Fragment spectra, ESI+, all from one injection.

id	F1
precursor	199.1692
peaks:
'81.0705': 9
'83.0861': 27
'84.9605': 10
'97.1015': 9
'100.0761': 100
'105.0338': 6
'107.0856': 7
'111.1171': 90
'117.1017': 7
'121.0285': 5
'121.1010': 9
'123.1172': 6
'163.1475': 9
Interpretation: Ion C12H23O2+, likely [M+H]+ of C12H22O2; structure open. RT 4.6 min.
Fragment ions: 163.1475 = C12H19+; 123.1172 = C9H15+; 121.1010 = C9H13+; 111.1171 = C8H15+; 107.0856 = C8H11+; 97.1015 = C7H13+; 83.0861 = C6H11+; 81.0705 = C6H9+

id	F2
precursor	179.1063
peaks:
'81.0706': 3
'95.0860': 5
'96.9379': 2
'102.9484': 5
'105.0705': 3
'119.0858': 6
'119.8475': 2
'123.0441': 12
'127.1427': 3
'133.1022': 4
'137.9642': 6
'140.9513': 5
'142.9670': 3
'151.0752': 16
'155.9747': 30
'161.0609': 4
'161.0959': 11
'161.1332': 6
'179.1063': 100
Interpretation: Ion C11H15O2+, likely [M+H]+ of C11H14O2; structure open. RT 4.7 min.
Fragment ions: 179.1063 = C11H15O2+ (precursor); 161.0959 = C11H13O+; 151.0752 = C9H11O2+; 133.1022 = C10H13+; 123.0441 = C7H7O2+; 119.0858 = C9H11+; 105.0705 = C8H9+; 95.0860 = C7H11+; 81.0706 = C6H9+
Chance of each structure for C11H14O2 [M+H]+: 2-Ethoxy-5-(1-propenyl)phenol, CC=Cc1ccc(OCC)c(O)c1 (33%); something else (67%)

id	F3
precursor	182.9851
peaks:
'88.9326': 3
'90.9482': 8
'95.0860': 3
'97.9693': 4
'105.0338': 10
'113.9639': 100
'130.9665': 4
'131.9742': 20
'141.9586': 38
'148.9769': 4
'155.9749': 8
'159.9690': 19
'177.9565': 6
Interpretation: Reads as inorganic or metal-containing ion. RT 4.7 min.

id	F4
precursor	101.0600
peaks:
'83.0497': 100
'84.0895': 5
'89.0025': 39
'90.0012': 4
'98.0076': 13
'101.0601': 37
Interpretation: Ion C5H9O2+, likely [M+H]+ of C5H8O2; structure open. RT 4.8 min.
Fragment ions: 101.0601 = C5H9O2+ (precursor); 83.0497 = C5H7O+
Chance of each structure for C5H8O2 [M+H]+: Glutaraldehyde, O=CCCCC=O (14%); 3,3-Dimethylacrylic acid, CC(C)=CC(=O)O (3%); something else (83%)

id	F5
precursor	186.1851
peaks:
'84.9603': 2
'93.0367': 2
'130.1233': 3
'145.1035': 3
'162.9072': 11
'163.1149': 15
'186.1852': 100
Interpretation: Tentative composition C11H24NO+. RT 4.8 min.

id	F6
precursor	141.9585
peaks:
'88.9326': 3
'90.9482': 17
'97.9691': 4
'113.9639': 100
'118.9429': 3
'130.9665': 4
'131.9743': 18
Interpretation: Reads as inorganic or metal-containing ion. RT 4.8 min.

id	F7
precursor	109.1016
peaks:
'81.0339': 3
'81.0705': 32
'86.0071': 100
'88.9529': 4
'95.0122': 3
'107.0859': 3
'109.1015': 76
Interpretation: Tentative composition C8H13+. This scan alone may not settle the call. RT 4.8 min.

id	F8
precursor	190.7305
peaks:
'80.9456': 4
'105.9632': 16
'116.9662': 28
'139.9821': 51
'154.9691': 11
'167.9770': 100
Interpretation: Reads as inorganic or metal-containing ion. RT 4.8 min.

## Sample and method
Sample origin: Streptomyces albus
Acquired on: Q Exactive
Preparation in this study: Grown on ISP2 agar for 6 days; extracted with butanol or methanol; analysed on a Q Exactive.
Run details: time: 6 days; strain: ATCC 21838; medium: ISP2 agar
Study: Streptomyces albus ATCC 21838
